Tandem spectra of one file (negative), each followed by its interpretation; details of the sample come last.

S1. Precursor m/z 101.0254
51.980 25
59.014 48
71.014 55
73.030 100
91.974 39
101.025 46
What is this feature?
Mass differences fit CO to 73.030, CH2O to 71.014. Elutes at 12.8 min. Energy setting: 53.

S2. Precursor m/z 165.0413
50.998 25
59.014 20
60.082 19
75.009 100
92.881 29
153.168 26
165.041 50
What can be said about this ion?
No confident match or formula. Elutes at 12.9 min. Energy setting: 53.

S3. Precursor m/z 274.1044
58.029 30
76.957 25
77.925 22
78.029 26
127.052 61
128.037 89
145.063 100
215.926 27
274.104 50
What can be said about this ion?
Best ion formula, uncertain: C10H16N3O6-. Likely class: Carboxylic acids and derivatives. A better scan would help confirm this. (p = 0.90). Elutes at 13.0 min. Energy setting: 53.
Assigned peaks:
- 58.029 C2H4NO-
- 127.052 C5H7N2O2- (C5H9NO4 lost)
- 128.037 C5H6NO3- (C5H10N2O3 lost)
- 145.063 C5H9N2O3- (C5H7NO3 lost)
- 274.104 precursor

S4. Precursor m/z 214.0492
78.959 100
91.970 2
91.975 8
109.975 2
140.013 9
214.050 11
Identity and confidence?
Ion C5H13NO6P-, likely [M-H]- of C5H14NO6P; structure open. Likely class: Organic phosphoric acids and derivatives. (p = 0.83). Elutes at 13.0 min. Energy setting: 53.
Assigned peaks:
- 78.959 O3P- (C5H13NO3 lost)
- 140.013 C2H7NO4P- (C3H6O2 lost)
- 214.050 precursor

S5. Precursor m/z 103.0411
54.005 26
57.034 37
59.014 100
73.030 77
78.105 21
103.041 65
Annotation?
Unknown. Elutes at 13.1 min. Energy setting: 53.

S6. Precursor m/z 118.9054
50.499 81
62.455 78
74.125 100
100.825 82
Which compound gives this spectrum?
Likely inorganic or metal-containing ion. A better scan would help confirm this. (p = 0.78). Elutes at 13.1 min. Energy setting: 53.

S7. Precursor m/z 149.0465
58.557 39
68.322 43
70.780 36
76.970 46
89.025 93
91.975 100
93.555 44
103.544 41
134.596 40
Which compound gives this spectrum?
Best ion formula, uncertain: C5H9O5-. Much of the strong signal is not assigned to this ion. Elutes at 13.4 min. Energy setting: 53.

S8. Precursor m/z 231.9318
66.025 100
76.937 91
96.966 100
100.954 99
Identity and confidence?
Likely inorganic or metal-containing ion. (p = 0.65). Elutes at 13.6 min. Energy setting: 53.

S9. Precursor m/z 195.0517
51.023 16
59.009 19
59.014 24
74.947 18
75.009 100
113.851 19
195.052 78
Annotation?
Formula candidates: C7H7N4O3- (47% of fragment height). Elutes at 13.7 min. Energy setting: 53.

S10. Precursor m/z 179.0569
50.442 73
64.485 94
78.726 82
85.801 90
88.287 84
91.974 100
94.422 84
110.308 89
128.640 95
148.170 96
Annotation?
Best ion formula, uncertain: C7H7N4O2-. A better scan would help confirm this. Much of the strong signal is not assigned to this ion. Elutes at 13.8 min. Energy setting: 53.

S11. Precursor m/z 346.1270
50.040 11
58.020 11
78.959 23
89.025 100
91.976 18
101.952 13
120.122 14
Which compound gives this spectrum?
Formula candidates: C11H25NO9P- (58% of fragment height). Elutes at 14.0 min. Energy setting: 53.

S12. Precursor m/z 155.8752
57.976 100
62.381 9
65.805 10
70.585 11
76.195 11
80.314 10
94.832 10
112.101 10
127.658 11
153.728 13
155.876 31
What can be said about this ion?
Likely inorganic or metal-containing ion. A better scan would help confirm this. (p = 0.78). Elutes at 14.1 min. Energy setting: 53.

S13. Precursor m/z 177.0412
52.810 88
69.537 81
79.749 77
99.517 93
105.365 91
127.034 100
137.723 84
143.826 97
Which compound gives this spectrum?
Best ion formula, uncertain: C7H5N4O2-. Another ion of the same compound would help confirm this. Much of the strong signal is not assigned to this ion. Elutes at 14.1 min. Energy setting: 53.

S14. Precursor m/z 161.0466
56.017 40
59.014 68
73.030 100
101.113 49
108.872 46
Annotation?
Ion formula C7H5N4O-; adduct and structure open. Another ion of the same compound would help confirm this. Much of the strong signal is not assigned to this ion. Elutes at 14.3 min. Energy setting: 53.

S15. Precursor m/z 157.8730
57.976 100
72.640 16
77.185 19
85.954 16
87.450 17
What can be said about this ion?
Likely inorganic or metal-containing ion. A better scan would help confirm this. (p = 0.78). Elutes at 14.5 min. Energy setting: 53.

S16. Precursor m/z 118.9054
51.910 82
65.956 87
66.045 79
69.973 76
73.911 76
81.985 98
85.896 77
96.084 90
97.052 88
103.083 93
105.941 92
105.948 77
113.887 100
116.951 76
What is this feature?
Likely inorganic or metal-containing ion. (p = 0.65). Elutes at 14.6 min. Energy setting: 53.

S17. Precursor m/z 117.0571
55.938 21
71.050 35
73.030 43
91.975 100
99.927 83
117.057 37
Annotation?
No annotation. The spectrum may be mixed. Elutes at 14.6 min. Energy setting: 53.

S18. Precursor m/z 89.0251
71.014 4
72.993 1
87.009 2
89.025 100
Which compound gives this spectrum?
Ion C3H5O3-, likely [M-H]- of C3H6O3; structure open. (p = 0.84). Elutes at 14.7 min. Energy setting: 53.
Possible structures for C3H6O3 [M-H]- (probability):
- Lactic acid, CC(O)C(=O)O, p=17%
- 1,1-dihydroxypropan-2-one, CC(=O)C(O)O, p=8%
- Dihydroxyacetone, O=C(CO)CO, p=6%
- prop-2-ene-1,1,2-triol, C=C(O)C(O)O, p=5%
- 3,3-dihydroxypropanal, O=CCC(O)O, p=4%
- something else, p=60%
Assigned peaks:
- 71.014 C3H3O2- (H2O lost)
- 72.993 C2HO3- (CH4 lost)
- 89.025 precursor

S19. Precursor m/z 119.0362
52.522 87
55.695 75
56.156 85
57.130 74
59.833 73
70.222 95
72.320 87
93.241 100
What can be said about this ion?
Best ion formula, uncertain: C5H3N4-. Another ion of the same compound would help confirm this. Much of the strong signal is not assigned to this ion. The spectrum may be mixed. Elutes at 14.9 min. Energy setting: 53.

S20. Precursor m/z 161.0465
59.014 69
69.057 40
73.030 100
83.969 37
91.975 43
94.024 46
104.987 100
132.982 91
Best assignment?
Best ion formula, uncertain: C7H5N4O-. Another ion of the same compound would help confirm this. Much of the strong signal is not assigned to this ion. The spectrum may be mixed. Elutes at 15.0 min. Energy setting: 53.

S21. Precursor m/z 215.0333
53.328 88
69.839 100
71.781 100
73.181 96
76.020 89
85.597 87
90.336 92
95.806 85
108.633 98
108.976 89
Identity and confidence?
Best ion formula, uncertain: C7H8ClN4O2-. Another ion of the same compound would help confirm this. Much of the strong signal is not assigned to this ion. Elutes at 15.1 min. Energy setting: 53.

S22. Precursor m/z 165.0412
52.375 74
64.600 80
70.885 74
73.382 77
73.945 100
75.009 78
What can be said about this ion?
Best ion formula, uncertain: C6H5N4O2-. Much of the strong signal is not assigned to this ion. Elutes at 15.3 min. Energy setting: 53.

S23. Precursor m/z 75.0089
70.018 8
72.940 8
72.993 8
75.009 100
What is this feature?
Best ion formula, uncertain: C2H3O3-. Elutes at 15.4 min. Energy setting: 53.

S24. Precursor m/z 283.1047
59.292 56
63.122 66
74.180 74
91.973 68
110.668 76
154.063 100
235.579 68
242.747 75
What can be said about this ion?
Ion formula C11H15N4O5-; adduct and structure open. A better scan would help confirm this. Much of the strong signal is not assigned to this ion. Elutes at 15.4 min. Energy setting: 53.

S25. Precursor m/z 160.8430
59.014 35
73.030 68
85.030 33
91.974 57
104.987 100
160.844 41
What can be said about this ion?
Likely inorganic or metal-containing ion. A better scan would help confirm this. (p = 0.78) The spectrum may be mixed. Elutes at 15.4 min. Energy setting: 53.

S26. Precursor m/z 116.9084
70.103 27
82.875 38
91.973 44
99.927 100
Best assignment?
Likely inorganic or metal-containing ion. (p = 0.65) The spectrum may be mixed. Elutes at 15.7 min. Energy setting: 53.

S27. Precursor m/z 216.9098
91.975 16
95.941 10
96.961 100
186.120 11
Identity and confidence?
Likely inorganic or metal-containing ion. (p = 0.65). Elutes at 15.9 min. Energy setting: 53.

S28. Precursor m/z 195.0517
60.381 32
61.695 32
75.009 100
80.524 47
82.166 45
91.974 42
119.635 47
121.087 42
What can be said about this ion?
Ion formula C7H7N4O3-; adduct and structure open. Much of the strong signal is not assigned to this ion. Elutes at 16.0 min. Energy setting: 53.

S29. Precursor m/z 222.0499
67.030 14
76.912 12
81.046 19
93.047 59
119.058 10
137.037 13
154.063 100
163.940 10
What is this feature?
No confident match or formula. Elutes at 16.1 min. Energy setting: 53.

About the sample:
Species: Rattus norvegicus
Instrument: Thermo Q Exactive Orbitrap
Health: control (group housed)
Material: serum
Treatment: fluoxetine
Dose: 15 mg/kg/day
Time: 3 weeks treatment
Sample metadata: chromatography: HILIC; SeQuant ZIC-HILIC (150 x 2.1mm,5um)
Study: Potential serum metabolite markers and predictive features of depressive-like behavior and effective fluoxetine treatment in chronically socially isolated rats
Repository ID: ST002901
